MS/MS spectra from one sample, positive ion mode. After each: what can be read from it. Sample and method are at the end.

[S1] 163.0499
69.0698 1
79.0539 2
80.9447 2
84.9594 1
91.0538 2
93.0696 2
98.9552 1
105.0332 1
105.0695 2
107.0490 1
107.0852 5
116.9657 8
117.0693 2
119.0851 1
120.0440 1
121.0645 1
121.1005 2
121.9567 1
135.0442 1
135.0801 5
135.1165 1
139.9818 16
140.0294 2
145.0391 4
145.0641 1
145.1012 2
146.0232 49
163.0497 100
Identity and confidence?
Tentatively Benzoyleneurea, Oc1nc(O)c2ccccc2n1 (C8H6N2O2, [M+H]+). Retention 3.9 min.
Ranked candidates for C8H6N2O2 [M+H]+: Benzoyleneurea, Oc1nc(O)c2ccccc2n1, p=0.65; other, p=0.35
Fragment ions: m/z 163.0497 C8H7N2O2+ precursor; m/z 145.0391 C8H5N2O+ (H2O lost)

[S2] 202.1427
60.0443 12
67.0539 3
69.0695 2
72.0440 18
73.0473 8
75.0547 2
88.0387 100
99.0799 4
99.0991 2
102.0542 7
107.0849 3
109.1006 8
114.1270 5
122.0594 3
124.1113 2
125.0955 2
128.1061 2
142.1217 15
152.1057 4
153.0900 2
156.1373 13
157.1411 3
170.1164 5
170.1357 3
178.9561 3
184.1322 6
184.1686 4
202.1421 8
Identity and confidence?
Ion formula probably C10H20NO3+. Retention 4.0 min.
Fragment ions: m/z 202.1421 C10H20NO3+ precursor; m/z 184.1322 C10H18NO2+ (H2O lost); m/z 170.1164 C9H16NO2+ (CH4O lost); m/z 156.1373 C9H18NO+ (CH2O2 lost); m/z 152.1057 C9H14NO+ (CH6O2 lost); m/z 142.1217 C8H16NO+ (C2H4O2 lost); m/z 114.1270 C7H16N+ (C3H4O3 lost); m/z 109.1006 C8H13+ (C2H7NO3 lost); m/z 102.0542 C4H8NO2+ (C6H12O lost); m/z 99.0799 C6H11O+ (C4H9NO2 lost); m/z 88.0387 C3H6NO2+ (C7H14O lost); m/z 72.0440 C3H6NO+ (C7H14O2 lost); m/z 60.0443 C2H6NO+ (C8H14O2 lost)

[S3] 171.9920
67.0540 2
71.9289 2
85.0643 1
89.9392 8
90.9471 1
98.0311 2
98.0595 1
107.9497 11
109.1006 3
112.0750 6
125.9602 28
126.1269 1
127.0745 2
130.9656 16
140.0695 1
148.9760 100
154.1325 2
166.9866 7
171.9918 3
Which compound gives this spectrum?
Reads as inorganic or metal-containing ion. Retention 4.0 min.

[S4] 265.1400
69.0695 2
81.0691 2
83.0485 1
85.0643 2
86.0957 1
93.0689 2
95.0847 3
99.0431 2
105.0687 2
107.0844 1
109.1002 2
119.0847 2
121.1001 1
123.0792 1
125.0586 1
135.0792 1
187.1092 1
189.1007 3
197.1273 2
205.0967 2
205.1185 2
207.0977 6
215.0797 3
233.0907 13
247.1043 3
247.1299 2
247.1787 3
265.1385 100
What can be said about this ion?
Mass differences fit H2O to 247.1299, C2H4O2 to 205.1185. By mass alone: 86.0957 C5H12N+, 85.0643 C5H9O+, 81.0691 C6H9+, 69.0695 C5H9+. Retention 4.1 min.

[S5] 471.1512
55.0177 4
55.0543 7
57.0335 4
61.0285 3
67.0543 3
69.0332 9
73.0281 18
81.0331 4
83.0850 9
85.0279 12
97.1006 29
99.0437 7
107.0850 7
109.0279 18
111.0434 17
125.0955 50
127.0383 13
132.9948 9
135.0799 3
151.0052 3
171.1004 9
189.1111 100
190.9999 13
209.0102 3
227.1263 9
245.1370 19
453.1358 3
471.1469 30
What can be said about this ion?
Tentatively the lipid SQMG 9:1;O2 (C18H32O13S, [M+H-H2O]+). Retention 4.1 min.
Fragment ions: m/z 471.1469 C18H31O12S+ precursor; m/z 245.1370 C12H21O5+; m/z 190.9999 C6H7O5S+; m/z 189.1111 C9H17O4+; m/z 171.1004 C9H15O3+; m/z 132.9948 C4H5O3S+; m/z 127.0383 C6H7O3+; m/z 125.0955 C8H13O+; m/z 111.0434 C6H7O2+; m/z 109.0279 C6H5O2+; m/z 107.0850 C8H11+; m/z 99.0437 C5H7O2+; m/z 97.1006 C7H13+; m/z 85.0279 C4H5O2+; m/z 83.0850 C6H11+; m/z 73.0281 C3H5O2+; m/z 69.0332 C4H5O+; m/z 57.0335 C3H5O+; m/z 55.0543 C4H7+

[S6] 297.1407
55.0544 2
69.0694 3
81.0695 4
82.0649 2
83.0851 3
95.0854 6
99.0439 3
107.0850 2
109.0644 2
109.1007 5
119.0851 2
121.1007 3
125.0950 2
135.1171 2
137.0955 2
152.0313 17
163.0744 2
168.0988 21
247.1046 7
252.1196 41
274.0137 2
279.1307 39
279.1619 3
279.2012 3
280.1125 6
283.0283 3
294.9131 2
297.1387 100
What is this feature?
Tentative formulas, best first: C12H22N2NaO5+ (86% of fragment height). The first would be C12H22N2O5 as [M+Na]+. Assuming C12H22N2NaO5+: fragments: 279.1307 C12H20N2NaO4+, 252.1196 C11H19NNaO4+, 168.0988 C7H15NNaO2+, 163.0744 C10H11O2+, 152.0313 C5H7NNaO3+, 137.0955 C9H13O+, 135.1171 C10H15+, 125.0950 C8H13O+, 121.1007 C9H13+, 119.0851 C9H11+, 109.1007 C8H13+, 109.0644 C7H9O+, 107.0850 C8H11+, 99.0439 C5H7O2+, 95.0854 C7H11+, 83.0851 C6H11+, 82.0649 C5H8N+, 81.0695 C6H9+, 69.0694 C5H9+, 55.0544 C4H7+. Mass differences fit H2O to 279.1307, CH3NO to 252.1196, C5H7NO3 to 168.0988. Retention 4.2 min.

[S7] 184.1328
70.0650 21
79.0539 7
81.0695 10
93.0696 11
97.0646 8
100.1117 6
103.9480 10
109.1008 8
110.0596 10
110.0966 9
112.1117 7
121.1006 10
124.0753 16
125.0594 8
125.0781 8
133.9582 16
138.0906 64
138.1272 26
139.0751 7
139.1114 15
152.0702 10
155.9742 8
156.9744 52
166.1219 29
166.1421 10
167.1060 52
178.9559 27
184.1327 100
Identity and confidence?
Ion C10H18NO2+, likely [M+H]+ of C10H17NO2; structure open. Retention 4.3 min.
Fragment ions: m/z 184.1327 C10H18NO2+ precursor; m/z 167.1060 C10H15O2+ (NH3 lost); m/z 166.1219 C10H16NO+ (H2O lost); m/z 139.1114 C9H15O+ (CH3NO lost); m/z 139.0751 C8H11O2+ (C2H7N lost); m/z 138.1272 C9H16N+ (CH2O2 lost); m/z 138.0906 C8H12NO+ (C2H6O lost); m/z 125.0594 C7H9O2+ (C3H9N lost); m/z 124.0753 C7H10NO+ (C3H8O lost); m/z 121.1006 C9H13+ (CH5NO2 lost); m/z 112.1117 C7H14N+ (C3H4O2 lost); m/z 110.0966 C7H12N+ (C3H6O2 lost); m/z 110.0596 C6H8NO+ (C4H10O lost); m/z 109.1008 C8H13+ (C2H5NO2 lost); m/z 100.1117 C6H14N+ (C4H4O2 lost); m/z 97.0646 C6H9O+ (C4H9NO lost); m/z 93.0696 C7H9+ (C3H9NO2 lost); m/z 81.0695 C6H9+ (C4H9NO2 lost); m/z 79.0539 C6H7+ (C4H11NO2 lost); m/z 70.0650 C4H8N+ (C6H10O2 lost)

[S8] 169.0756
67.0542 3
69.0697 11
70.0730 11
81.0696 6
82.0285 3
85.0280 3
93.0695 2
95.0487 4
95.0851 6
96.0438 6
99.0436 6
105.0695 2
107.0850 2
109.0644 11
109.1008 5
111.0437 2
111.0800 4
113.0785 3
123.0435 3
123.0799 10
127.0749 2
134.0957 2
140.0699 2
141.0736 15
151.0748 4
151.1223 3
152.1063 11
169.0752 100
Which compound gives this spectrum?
By mass alone: 109.1008 C8H13+, 107.0850 C8H11+, 105.0695 C8H9+, 95.0851 C7H11+, 93.0695 C7H9+, 81.0696 C6H9+. Retention 4.3 min.

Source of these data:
Source given for the study: environmental samples
This injection: method: laboratory 16; extract: PPL solid-phase extraction; material: algae extract
Data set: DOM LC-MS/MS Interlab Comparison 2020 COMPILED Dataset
